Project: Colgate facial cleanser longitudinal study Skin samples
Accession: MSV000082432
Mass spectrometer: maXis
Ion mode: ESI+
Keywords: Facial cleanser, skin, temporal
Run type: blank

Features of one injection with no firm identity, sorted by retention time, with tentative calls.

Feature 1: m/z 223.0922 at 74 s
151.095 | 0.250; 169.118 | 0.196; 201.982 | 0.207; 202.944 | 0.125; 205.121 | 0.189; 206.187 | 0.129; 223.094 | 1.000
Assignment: Ion formula probably C10H16NaO4+. A better scan would help confirm this.

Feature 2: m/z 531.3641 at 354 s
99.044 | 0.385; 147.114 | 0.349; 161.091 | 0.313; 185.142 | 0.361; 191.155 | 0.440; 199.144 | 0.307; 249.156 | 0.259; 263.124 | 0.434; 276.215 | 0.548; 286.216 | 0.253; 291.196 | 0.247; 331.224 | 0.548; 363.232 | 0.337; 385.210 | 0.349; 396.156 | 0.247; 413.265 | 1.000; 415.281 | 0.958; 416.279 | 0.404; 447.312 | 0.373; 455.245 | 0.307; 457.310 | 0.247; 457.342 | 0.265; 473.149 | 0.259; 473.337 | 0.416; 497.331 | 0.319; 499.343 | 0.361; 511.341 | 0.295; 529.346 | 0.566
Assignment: Formula candidates: C27H51N2O8+, score 0.14. Fragments with one fitting formula: 161.091 C6H13N2O3+.

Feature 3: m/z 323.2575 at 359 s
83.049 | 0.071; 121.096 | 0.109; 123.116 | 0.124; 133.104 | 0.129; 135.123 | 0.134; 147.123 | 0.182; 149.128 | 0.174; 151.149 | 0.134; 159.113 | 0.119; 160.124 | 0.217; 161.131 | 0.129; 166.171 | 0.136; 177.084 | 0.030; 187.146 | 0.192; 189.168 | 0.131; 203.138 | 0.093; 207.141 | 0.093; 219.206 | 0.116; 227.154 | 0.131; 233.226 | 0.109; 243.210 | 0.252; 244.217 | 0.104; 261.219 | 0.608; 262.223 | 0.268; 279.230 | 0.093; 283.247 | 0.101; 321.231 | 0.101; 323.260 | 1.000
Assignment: Ion C20H35O3+, likely [M+H]+ of C20H34O3; structure open.

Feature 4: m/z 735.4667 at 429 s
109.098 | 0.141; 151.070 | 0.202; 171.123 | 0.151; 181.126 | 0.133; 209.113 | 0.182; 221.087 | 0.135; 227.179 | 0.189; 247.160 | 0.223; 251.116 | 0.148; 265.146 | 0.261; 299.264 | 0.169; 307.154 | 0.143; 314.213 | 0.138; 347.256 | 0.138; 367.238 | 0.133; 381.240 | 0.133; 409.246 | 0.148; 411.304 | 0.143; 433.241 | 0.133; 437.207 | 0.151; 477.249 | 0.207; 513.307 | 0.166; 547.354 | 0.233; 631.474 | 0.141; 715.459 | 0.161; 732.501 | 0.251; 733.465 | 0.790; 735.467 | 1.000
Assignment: Mass differences fit HF to 715.459.

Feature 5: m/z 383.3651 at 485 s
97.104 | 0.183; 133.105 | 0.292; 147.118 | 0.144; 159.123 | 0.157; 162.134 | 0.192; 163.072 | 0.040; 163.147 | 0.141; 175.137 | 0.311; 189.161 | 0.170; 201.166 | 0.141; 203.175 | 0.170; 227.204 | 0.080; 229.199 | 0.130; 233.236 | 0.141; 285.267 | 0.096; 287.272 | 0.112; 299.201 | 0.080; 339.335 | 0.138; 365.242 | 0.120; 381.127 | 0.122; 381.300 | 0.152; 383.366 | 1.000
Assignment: Ion formula probably C28H47+. A better scan would help confirm this. Much of the strong signal is not assigned to this ion.

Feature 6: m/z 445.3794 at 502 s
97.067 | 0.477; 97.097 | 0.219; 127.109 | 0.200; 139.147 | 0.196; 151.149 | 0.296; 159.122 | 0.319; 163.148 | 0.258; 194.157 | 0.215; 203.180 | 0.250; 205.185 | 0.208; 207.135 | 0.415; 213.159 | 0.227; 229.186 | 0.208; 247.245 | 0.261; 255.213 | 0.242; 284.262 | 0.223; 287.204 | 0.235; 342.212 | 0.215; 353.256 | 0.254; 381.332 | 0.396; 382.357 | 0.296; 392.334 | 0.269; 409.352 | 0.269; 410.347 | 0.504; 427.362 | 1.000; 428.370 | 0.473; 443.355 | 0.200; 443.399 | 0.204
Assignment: Fragments with one fitting formula: 163.148 C12H19+, 151.149 C11H19+, 139.147 C10H19+.

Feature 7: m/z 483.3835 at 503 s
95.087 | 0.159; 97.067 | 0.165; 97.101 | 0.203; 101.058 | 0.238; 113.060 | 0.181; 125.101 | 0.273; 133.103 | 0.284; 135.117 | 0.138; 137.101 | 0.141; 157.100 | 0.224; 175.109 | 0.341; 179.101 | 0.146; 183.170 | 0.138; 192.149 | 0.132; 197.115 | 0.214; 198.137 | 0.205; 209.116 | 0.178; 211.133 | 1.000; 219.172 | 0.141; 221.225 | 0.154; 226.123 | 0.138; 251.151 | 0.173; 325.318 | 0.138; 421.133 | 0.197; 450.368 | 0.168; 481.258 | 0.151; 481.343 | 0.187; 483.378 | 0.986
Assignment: Fragments with one fitting formula: 135.117 C10H15+, 97.101 C7H13+.

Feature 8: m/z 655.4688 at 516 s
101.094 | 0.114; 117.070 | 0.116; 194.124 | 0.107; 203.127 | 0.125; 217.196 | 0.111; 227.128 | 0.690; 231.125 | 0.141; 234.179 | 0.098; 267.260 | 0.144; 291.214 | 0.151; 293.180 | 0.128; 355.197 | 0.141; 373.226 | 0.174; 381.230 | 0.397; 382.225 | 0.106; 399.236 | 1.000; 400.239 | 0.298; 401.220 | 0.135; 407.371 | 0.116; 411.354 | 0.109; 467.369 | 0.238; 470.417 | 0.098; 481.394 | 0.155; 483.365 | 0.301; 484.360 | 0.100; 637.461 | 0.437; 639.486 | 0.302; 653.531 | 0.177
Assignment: Mass differences fit H2O to 637.461. Fragments with one fitting formula: 117.070 C9H9+.

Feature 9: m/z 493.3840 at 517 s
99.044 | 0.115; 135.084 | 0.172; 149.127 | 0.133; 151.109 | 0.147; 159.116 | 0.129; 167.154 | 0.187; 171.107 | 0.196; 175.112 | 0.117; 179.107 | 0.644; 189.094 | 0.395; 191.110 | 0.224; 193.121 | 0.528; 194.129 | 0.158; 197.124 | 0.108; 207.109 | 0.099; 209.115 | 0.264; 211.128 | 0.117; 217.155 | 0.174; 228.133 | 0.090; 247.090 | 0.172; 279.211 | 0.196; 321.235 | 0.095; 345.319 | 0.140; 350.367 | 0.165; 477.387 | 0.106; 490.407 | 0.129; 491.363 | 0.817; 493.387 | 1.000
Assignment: Ion formula probably C30H53O5+. A better scan would help confirm this. Much of the strong signal is not assigned to this ion.
